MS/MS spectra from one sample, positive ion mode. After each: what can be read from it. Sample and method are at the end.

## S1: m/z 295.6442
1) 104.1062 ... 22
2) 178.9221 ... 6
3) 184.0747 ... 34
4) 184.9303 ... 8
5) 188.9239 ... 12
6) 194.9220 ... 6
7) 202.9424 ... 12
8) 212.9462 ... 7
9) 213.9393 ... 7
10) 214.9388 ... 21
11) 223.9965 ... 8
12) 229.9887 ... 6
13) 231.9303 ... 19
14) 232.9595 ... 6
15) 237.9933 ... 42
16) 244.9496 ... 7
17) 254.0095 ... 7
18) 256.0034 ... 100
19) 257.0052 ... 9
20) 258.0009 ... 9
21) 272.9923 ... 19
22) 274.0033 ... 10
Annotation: Not annotated. tR 440 s.

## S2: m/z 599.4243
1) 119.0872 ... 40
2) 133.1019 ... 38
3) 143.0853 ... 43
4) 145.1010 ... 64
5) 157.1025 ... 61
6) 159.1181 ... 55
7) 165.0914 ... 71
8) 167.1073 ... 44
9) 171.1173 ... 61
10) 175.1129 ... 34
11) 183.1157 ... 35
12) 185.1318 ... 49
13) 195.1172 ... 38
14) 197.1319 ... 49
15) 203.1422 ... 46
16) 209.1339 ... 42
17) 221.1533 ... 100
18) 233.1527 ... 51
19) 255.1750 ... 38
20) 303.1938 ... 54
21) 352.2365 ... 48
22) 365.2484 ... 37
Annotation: Small ions: 171.1173 C13H15+, 145.1010 C11H13+, 143.0853 C11H11+, 133.1019 C10H13+. tR 687 s.

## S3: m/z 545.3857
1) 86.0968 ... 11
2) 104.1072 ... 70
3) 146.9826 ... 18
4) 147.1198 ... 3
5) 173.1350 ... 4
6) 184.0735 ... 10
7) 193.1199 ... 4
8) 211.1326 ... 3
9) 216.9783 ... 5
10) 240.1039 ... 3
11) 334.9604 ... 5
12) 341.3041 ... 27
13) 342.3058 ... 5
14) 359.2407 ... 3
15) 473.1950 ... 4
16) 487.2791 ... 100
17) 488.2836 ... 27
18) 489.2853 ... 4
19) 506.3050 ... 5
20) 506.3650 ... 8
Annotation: Small ions: 104.1072 C5H14NO+, 86.0968 C5H12N+. Commonly read as 104.1072 (choline), though other structures fit. tR 529 s.

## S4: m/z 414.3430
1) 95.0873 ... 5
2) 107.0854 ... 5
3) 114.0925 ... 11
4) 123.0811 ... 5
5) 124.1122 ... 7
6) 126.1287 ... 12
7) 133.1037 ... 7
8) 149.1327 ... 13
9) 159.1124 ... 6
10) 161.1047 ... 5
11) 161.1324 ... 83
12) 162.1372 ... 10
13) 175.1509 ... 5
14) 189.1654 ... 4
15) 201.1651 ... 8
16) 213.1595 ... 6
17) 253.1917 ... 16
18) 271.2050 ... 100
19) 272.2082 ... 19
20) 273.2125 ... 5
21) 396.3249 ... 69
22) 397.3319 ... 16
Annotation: Small ions: 161.1324 C12H17+, 149.1327 C11H17+, 126.1287 C8H16N+, 124.1122 C8H14N+, 107.0854 C8H11+. tR 308 s.

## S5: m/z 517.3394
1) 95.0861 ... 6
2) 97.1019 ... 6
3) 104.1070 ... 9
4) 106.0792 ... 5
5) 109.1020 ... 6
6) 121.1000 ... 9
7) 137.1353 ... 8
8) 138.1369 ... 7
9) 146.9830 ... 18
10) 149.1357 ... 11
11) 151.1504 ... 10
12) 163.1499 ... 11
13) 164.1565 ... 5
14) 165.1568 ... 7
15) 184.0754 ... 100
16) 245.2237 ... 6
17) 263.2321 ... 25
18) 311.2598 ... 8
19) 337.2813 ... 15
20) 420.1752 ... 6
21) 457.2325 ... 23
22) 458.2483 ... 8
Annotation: Small ions: 109.1020 C8H13+, 104.1070 C5H14NO+, 97.1019 C7H13+, 95.0861 C7H11+. tR 395 s.

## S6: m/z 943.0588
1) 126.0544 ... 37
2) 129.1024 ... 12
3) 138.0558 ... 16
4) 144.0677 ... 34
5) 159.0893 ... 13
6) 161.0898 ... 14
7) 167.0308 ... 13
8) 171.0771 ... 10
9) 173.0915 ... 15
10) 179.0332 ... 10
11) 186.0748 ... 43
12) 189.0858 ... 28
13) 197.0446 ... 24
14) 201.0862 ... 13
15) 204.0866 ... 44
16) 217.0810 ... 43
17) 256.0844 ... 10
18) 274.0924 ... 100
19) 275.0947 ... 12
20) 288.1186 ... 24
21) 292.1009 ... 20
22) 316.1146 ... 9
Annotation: Small ions: 173.0915 C7H13N2O3+, 138.0558 C7H8NO2+, 129.1024 C6H13N2O+. tR 238 s.

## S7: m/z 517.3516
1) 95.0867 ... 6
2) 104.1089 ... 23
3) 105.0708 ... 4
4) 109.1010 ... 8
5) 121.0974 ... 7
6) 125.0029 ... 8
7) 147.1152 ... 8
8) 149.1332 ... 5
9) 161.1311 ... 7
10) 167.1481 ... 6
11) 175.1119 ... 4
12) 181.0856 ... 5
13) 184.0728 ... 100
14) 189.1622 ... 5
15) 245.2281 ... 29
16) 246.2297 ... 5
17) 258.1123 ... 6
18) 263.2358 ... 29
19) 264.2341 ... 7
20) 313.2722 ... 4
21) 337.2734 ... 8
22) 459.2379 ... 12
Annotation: Small ions: 121.0974 C4H13N2O2+, 109.1010 C8H13+. tR 459 s.

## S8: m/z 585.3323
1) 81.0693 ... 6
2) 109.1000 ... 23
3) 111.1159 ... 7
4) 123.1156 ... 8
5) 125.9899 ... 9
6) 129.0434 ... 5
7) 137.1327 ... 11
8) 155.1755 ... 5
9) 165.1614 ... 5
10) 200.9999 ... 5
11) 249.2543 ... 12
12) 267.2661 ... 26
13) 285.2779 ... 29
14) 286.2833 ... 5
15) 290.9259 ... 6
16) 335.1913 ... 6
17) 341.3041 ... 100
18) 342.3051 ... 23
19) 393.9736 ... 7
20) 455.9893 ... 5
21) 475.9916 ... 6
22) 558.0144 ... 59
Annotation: Best ion formula, uncertain: C27H53O11S+. Another ion of the same compound would help confirm this. tR 532 s.

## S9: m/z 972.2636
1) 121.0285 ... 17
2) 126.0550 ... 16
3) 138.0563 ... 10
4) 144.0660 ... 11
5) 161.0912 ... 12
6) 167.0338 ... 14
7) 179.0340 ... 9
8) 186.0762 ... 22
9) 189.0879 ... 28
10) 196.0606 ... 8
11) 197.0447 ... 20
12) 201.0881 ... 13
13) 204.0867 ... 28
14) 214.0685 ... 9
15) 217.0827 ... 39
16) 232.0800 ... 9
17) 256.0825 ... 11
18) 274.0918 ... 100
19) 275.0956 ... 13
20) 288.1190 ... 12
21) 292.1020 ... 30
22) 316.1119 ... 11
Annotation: Small ions: 144.0660 C6H10NO3+. tR 237 s.

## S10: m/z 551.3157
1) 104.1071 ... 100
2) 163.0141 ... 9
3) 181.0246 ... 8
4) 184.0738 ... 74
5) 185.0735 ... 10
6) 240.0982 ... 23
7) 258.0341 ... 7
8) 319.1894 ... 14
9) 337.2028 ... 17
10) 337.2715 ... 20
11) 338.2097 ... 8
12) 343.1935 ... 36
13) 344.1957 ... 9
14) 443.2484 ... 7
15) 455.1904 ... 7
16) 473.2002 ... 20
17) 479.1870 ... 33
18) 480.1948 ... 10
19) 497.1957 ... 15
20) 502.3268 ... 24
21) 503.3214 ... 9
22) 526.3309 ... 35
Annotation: Small ions: 104.1071 C5H14NO+. Commonly read as 104.1071 (choline), though other structures fit. tR 417 s.

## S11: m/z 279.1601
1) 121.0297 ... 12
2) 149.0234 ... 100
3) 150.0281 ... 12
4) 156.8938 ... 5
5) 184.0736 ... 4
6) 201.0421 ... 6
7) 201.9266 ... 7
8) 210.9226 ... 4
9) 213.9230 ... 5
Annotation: C16H23O4+; most likely C16H22O4 as [M+H]+. No structure assigned. Class: Benzene and substituted derivatives. tR 509 s.
Structure candidates for C16H22O4 [M+H]+, most likely first: Dibutyl phthalate, CCCCOC(=O)c1ccccc1C(=O)OCCCC, p=0.34; Diisobutyl phthalate, CC(C)COC(=O)c1ccccc1C(=O)OCC(C)C, p=0.09; not listed, p=0.57

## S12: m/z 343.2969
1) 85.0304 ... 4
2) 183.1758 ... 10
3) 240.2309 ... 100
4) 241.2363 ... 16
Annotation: Best ion formula, uncertain: C19H39N2O3+. This scan alone may not settle the call. tR 295 s.

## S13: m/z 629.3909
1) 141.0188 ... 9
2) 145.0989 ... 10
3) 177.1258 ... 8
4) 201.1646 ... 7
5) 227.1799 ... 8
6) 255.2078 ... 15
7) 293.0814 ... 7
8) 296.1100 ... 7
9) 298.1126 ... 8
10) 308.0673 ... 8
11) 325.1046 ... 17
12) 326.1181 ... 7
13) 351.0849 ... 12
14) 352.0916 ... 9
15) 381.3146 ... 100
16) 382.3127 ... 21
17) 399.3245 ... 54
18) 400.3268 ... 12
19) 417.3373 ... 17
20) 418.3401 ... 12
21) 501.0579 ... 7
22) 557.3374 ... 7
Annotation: Composition C33H57O11+; not identified further. This scan alone may not settle the call. tR 282 s.

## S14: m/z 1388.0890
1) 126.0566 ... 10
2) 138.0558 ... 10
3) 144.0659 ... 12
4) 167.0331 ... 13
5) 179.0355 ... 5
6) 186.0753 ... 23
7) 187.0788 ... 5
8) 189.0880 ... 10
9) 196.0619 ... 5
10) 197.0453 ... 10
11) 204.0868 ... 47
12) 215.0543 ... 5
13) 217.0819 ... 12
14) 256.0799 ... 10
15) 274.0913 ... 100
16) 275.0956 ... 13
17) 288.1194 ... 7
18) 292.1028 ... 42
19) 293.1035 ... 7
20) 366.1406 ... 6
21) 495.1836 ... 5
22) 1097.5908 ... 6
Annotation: Small ions: 144.0659 C6H10NO3+, 138.0558 C7H8NO2+. tR 237 s.

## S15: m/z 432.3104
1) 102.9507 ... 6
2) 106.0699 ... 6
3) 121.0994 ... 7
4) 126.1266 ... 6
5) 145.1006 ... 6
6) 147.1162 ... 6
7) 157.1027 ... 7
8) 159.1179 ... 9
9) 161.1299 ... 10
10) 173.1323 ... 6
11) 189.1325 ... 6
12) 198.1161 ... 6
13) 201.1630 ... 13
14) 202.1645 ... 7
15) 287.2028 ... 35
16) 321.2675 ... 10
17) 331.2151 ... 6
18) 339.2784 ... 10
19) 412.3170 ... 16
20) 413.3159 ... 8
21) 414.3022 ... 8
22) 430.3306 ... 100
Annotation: Assigned ions: 414.3022 C26H40NO3+, 201.1630 C15H21+, 159.1179 C12H15+, 147.1162 C11H15+. Best ion formula, uncertain: C26H42NO4+. Much of the strong signal is not assigned to this ion. tR 275 s.

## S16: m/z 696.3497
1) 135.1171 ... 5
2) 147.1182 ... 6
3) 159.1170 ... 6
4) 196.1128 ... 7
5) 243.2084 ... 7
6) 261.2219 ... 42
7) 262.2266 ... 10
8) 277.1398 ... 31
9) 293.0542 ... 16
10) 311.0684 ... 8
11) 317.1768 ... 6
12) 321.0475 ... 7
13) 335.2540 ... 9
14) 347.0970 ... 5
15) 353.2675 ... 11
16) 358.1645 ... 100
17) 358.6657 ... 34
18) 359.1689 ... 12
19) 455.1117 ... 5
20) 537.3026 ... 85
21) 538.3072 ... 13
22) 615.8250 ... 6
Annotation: Small ions: 159.1170 C12H15+, 135.1171 C10H15+. tR 362 s.

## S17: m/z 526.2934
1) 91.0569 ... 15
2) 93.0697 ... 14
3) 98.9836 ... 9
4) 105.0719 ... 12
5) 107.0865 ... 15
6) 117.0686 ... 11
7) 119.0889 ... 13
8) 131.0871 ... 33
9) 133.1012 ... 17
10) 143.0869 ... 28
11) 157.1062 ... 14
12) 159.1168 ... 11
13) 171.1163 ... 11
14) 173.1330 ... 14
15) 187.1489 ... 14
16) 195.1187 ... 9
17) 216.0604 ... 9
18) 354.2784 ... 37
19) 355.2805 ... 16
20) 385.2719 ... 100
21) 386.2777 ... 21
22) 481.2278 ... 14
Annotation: Precursor loses C2H8NO4P to 385.2719. Composition C27H45NO7P+; not identified further. This scan alone may not settle the call. tR 409 s.

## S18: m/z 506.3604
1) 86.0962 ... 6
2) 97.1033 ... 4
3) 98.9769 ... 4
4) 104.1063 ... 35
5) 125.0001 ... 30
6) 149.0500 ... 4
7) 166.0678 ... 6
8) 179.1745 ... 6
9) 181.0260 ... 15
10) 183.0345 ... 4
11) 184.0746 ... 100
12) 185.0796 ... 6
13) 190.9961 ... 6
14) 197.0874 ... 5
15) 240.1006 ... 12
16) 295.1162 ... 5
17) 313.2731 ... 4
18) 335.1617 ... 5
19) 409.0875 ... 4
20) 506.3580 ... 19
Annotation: Small ions: 104.1063 C5H14NO+, 86.0962 C5H12N+. Commonly read as 104.1063 (choline), though other structures fit. tR 489 s.

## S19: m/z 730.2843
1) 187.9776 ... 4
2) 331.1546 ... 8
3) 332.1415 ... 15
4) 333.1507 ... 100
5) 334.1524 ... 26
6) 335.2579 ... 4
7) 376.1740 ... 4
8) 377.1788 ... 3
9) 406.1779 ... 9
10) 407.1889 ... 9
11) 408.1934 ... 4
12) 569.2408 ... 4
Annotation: Formula candidates: C25H53N3O17PS+, score 0.88. tR 362 s.

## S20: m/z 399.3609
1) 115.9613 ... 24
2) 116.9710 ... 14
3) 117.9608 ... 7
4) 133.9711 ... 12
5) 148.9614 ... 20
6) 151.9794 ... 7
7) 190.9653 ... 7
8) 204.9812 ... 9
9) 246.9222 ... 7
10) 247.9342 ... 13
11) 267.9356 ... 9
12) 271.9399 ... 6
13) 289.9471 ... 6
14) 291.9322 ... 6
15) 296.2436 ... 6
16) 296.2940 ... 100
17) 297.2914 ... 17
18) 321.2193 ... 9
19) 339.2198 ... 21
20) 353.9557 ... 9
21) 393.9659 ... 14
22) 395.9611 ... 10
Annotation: Composition C23H47N2O3+; not identified further. This scan alone may not settle the call. Much of the strong signal is not assigned to this ion. tR 433 s.

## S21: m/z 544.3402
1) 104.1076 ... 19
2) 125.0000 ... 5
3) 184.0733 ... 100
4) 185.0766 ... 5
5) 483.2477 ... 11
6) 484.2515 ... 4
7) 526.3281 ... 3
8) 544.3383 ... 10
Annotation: Fragments: 184.0733 C5H15NO4P+, 125.0000 C2H6O4P+, 104.1076 C5H14NO+. Likely the lipid LPC 20:4 (C28H50NO7P, [M+H]+). tR 416 s.

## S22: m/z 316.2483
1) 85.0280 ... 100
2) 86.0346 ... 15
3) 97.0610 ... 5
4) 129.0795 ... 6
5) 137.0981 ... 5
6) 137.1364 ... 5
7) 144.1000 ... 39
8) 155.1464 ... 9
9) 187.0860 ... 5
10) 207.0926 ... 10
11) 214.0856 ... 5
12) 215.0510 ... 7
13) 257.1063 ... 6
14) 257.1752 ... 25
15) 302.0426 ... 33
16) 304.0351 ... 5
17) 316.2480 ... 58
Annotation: Precursor loses C3H9N to 257.1752. Composition C17H34NO4+; not identified further. This scan alone may not settle the call. tR 262 s.

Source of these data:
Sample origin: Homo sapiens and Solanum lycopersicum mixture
Instrument: maXis
Study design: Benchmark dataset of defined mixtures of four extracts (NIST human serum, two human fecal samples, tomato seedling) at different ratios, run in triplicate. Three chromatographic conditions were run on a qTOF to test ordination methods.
Sample: material: mixture of human serum (NIST SRM 1950), human fecal extracts and tomato seedling extract; extract: 70/30 methanol/water, SPE Oasis HLB; serum percent: 75
Title: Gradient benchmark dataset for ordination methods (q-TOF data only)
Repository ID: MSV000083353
